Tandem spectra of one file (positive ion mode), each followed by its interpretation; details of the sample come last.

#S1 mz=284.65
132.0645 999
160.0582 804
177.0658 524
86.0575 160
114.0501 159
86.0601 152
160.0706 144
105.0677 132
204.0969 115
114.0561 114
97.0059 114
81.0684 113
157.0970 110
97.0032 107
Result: Formula: undetermined. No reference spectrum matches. Retention 782 s.

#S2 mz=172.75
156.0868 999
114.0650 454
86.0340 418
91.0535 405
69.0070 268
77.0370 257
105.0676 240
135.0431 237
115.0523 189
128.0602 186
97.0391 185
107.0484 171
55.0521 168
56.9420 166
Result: Formula: undetermined. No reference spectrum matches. Retention 787 s.

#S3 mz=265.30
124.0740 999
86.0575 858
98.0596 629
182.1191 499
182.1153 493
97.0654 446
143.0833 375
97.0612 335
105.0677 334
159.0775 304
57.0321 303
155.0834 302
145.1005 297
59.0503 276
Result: Formula: undetermined. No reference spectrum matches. Retention 783 s.

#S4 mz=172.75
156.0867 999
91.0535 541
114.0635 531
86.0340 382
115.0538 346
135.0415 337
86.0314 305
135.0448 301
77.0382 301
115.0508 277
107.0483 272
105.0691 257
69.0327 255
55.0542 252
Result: Formula: undetermined. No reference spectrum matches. Retention 788 s.

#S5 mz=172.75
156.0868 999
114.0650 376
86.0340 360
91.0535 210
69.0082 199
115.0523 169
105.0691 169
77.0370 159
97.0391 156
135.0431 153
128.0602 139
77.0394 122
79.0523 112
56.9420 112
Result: Formula: undetermined. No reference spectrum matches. Retention 786 s.

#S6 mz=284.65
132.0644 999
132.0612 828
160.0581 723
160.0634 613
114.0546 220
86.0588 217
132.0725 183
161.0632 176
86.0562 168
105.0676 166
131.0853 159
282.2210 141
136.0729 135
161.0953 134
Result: Formula: undetermined. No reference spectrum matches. Retention 787 s.

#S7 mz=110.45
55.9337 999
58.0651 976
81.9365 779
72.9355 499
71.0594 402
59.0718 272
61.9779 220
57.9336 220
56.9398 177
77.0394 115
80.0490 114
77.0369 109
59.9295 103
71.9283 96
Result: Formula: undetermined. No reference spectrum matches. Retention 786 s.

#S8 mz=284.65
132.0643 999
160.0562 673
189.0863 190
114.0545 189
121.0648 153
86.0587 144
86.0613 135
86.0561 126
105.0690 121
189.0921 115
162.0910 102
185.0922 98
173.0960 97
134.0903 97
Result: Formula: undetermined. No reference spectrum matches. Retention 786 s.

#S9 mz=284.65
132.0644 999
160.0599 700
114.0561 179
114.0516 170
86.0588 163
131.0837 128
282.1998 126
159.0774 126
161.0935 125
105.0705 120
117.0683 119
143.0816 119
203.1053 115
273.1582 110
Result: Formula: undetermined. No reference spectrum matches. Retention 787 s.

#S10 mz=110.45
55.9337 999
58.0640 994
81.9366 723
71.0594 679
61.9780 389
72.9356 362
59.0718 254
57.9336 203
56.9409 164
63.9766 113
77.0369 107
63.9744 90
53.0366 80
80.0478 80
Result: Formula: undetermined. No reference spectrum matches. Retention 784 s.

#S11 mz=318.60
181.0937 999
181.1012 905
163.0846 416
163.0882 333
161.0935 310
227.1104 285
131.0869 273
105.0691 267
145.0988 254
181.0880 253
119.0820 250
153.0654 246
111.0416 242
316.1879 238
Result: Formula: undetermined. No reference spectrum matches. Retention 787 s.

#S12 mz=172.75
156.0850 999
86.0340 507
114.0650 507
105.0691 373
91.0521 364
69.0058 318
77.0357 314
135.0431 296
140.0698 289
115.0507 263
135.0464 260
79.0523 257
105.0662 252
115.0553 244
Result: Formula: undetermined. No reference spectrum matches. Retention 784 s.

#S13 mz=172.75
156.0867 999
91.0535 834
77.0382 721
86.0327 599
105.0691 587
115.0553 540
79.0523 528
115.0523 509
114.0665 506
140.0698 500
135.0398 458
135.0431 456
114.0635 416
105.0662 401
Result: Formula: undetermined. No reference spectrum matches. Retention 784 s.

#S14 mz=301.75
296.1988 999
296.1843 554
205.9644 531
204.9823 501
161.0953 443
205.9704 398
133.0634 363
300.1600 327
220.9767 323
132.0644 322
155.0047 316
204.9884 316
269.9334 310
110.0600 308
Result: Formula: undetermined. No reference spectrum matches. Retention 782 s.

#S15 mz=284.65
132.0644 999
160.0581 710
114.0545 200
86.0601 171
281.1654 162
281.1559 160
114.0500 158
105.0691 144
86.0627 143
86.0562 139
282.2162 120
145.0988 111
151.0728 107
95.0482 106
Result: Formula: undetermined. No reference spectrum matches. Retention 789 s.

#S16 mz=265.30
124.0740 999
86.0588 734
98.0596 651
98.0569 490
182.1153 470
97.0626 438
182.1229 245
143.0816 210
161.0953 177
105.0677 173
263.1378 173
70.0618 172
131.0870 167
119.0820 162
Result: Formula: undetermined. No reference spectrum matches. Retention 782 s.

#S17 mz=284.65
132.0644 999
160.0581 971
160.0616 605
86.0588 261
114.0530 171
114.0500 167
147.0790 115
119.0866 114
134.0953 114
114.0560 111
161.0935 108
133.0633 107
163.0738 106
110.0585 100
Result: Formula: undetermined. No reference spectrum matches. Retention 788 s.

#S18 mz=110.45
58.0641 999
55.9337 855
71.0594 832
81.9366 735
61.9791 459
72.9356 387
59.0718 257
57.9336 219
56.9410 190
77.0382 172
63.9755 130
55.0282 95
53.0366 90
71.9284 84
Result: Formula: undetermined. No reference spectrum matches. Retention 783 s.

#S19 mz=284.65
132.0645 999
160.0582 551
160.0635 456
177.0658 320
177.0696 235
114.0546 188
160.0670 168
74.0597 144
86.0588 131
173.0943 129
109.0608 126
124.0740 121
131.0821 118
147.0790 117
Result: Fragments with one fitting formula: 74.0597 C3H8NO+. Formula: undetermined. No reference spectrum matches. Retention 783 s.

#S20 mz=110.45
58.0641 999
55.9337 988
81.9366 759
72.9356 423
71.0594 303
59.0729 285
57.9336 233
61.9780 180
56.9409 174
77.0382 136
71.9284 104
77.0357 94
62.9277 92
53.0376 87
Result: Formula: undetermined. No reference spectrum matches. Retention 786 s.

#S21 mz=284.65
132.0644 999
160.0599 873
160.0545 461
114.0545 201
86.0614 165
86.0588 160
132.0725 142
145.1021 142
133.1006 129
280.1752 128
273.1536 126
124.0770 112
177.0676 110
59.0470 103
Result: Formula: undetermined. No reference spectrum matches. Retention 784 s.

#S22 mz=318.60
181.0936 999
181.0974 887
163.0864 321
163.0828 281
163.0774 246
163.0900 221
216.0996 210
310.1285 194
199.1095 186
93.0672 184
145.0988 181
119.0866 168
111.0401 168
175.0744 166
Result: Formula: undetermined. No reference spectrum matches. Retention 788 s.

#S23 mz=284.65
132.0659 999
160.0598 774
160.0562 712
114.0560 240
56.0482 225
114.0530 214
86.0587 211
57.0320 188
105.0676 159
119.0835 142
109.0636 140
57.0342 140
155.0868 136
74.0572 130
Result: Formula: undetermined. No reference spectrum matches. Retention 785 s.

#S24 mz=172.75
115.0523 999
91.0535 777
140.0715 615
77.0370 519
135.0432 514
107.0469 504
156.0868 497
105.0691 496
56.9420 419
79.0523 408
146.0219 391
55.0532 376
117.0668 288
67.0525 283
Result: Formula: undetermined. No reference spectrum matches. Retention 783 s.

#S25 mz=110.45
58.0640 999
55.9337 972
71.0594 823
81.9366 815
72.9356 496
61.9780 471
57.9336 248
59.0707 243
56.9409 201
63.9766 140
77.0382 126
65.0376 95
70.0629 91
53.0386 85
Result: Formula: undetermined. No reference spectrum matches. Retention 784 s.

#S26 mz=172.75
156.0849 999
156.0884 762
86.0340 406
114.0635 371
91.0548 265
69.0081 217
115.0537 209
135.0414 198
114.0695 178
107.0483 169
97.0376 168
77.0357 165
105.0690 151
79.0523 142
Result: Formula: undetermined. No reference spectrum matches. Retention 785 s.

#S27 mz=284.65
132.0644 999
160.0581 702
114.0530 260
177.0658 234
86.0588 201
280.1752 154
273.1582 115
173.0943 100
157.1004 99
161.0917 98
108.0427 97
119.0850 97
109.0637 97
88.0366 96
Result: Formula: undetermined. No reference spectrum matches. Retention 784 s.

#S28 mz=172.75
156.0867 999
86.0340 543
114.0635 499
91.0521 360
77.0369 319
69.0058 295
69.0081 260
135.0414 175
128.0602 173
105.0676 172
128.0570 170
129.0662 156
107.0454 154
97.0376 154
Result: Formula: undetermined. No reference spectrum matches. Retention 786 s.

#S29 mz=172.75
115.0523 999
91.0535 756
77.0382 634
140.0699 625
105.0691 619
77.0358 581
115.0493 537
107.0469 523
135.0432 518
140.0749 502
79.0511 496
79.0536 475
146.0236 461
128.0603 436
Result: Formula: undetermined. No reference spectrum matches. Retention 782 s.

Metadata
Study organism: Water
Method: in-house method, reversed-phase LC-HRMS
Material: drinking water passive sampler extract
Tags: Network
Accession: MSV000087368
